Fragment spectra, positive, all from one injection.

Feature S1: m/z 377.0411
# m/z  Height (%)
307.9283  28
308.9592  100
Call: Reads as inorganic or metal-containing ion. This scan alone may not settle the call. Elutes at 8.2 min. Collision energy 35.

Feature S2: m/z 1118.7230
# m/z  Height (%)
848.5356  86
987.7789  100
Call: Ion formula probably C60H96N9O11+. Another ion of the same compound would help confirm this. Much of the strong signal is not assigned to this ion. Elutes at 8.3 min. Collision energy 35.

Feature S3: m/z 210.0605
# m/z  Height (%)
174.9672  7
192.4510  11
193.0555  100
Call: Reads as inorganic or metal-containing ion. This scan alone may not settle the call. Elutes at 8.1 min. Collision energy 35.

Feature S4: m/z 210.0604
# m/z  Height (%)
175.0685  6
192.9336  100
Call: Reads as inorganic or metal-containing ion. This scan alone may not settle the call. Elutes at 7.9 min. Collision energy 35.

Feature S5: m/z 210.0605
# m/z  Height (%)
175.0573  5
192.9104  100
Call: Reads as inorganic or metal-containing ion. This scan alone may not settle the call. Elutes at 8.0 min. Collision energy 35.

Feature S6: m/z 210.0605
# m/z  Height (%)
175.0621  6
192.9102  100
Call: Reads as inorganic or metal-containing ion. This scan alone may not settle the call. Elutes at 8.0 min. Collision energy 35.

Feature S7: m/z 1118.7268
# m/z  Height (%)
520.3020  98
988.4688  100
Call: Ion formula probably C60H96N9O11+. Another ion of the same compound would help confirm this. Much of the strong signal is not assigned to this ion. Elutes at 7.9 min. Collision energy 35.

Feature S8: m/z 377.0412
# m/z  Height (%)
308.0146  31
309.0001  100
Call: Reads as inorganic or metal-containing ion. This scan alone may not settle the call. Elutes at 8.3 min. Collision energy 35.

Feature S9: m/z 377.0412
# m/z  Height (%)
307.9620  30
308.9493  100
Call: Reads as inorganic or metal-containing ion. This scan alone may not settle the call. Elutes at 8.1 min. Collision energy 35.

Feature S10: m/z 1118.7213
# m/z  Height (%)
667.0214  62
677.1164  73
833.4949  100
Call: Ion formula probably C60H96N9O11+. Another ion of the same compound would help confirm this. Much of the strong signal is not assigned to this ion. Elutes at 8.2 min. Collision energy 35.

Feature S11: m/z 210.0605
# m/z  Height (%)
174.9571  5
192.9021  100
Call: Reads as inorganic or metal-containing ion. This scan alone may not settle the call. Elutes at 8.2 min. Collision energy 35.

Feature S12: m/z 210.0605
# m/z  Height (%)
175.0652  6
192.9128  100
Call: Reads as inorganic or metal-containing ion. This scan alone may not settle the call. Elutes at 7.9 min. Collision energy 35.

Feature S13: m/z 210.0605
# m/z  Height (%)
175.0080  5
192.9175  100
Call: Reads as inorganic or metal-containing ion. This scan alone may not settle the call. Elutes at 7.9 min. Collision energy 35.

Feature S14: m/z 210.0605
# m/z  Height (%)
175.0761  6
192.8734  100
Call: Reads as inorganic or metal-containing ion. This scan alone may not settle the call. Elutes at 8.2 min. Collision energy 35.

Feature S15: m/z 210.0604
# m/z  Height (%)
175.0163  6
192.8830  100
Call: Reads as inorganic or metal-containing ion. This scan alone may not settle the call. Elutes at 8.1 min. Collision energy 35.

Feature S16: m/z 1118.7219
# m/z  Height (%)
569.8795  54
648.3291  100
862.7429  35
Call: Ion formula probably C60H96N9O11+. Another ion of the same compound would help confirm this. Elutes at 7.8 min. Collision energy 35.

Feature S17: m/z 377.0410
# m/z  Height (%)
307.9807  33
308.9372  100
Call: Reads as inorganic or metal-containing ion. This scan alone may not settle the call. Elutes at 8.2 min. Collision energy 35.

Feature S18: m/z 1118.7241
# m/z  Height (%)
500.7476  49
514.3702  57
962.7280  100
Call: Tentatively Aureobasidin A, CCC(C)C1NC(=O)C2CCCN2C(=O)C(Cc2ccccc2)N(C)C(=O)C(Cc2ccccc2)NC(=O)C(C(C)C)N(C)C(=O)C(C(C)CC)OC(=O)C(C(C)(C)O)N(C)C(=O)C(CC(C)C)NC(=O)C(C(C)C)N(C)C1=O or a related isomer (C60H92N8O11, [M+NH4]+). Another ion of the same compound would help confirm this. Elutes at 8.3 min. Collision energy 35.

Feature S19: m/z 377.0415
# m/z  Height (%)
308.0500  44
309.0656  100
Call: Reads as inorganic or metal-containing ion. This scan alone may not settle the call. Elutes at 8.1 min. Collision energy 35.

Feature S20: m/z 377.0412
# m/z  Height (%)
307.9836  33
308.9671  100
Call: Reads as inorganic or metal-containing ion. This scan alone may not settle the call. Elutes at 8.0 min. Collision energy 35.

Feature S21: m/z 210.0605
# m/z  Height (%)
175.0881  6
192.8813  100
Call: Reads as inorganic or metal-containing ion. This scan alone may not settle the call. Elutes at 8.1 min. Collision energy 35.

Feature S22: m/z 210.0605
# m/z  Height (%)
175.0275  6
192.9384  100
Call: Reads as inorganic or metal-containing ion. This scan alone may not settle the call. Elutes at 8.0 min. Collision energy 35.

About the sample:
Species named by the depositors: Brassica oleracea var. capitata
Instrument: LTQ-FT (Thermo Fisher Scientific)
Run details: organism: Brassica oleracea var. capitata; cultivar: Hatukoi; tissue: leaf
Project: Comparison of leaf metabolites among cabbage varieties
